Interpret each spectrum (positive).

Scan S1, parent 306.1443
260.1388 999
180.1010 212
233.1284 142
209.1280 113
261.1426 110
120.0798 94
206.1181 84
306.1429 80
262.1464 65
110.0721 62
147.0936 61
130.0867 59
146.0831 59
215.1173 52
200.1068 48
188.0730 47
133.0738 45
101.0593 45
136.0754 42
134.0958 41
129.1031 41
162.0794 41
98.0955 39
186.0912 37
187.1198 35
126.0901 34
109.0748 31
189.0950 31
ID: Losses from the precursor: CH2O2 to 260.1388. Fragments: 260.1388 C14H18N3O2+, 233.1284 C13H17N2O2+, 209.1280 C11H17N2O2+, 120.0798 C8H10N+. Best ion formula, uncertain: C15H20N3O4+. (p = 0.54). RT = 3.1 min

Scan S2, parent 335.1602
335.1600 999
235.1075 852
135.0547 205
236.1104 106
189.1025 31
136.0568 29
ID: Ion C17H23N2O5+, likely [M+H]+ of C17H22N2O5; structure open. A better scan would help confirm this. (p = 0.73). RT = 3.1 min

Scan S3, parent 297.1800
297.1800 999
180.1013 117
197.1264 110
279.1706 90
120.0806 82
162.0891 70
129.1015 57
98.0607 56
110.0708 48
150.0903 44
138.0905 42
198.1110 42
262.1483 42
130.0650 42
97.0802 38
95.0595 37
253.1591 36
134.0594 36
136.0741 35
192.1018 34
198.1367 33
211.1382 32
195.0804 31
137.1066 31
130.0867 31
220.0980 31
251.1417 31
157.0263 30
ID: Losses from the precursor: H2O to 279.1706. Ion C15H25N2O4+, likely [M+H]+ of C15H24N2O4; structure open. A better scan would help confirm this. (p = 0.72). RT = 3.1 min

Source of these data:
The study covers: Homo sapiens, Rattus norvegicus
Acquired on: maXis
Preparation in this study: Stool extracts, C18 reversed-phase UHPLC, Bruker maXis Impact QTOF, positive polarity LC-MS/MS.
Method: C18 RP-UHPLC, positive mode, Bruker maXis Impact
Material: stool
Title: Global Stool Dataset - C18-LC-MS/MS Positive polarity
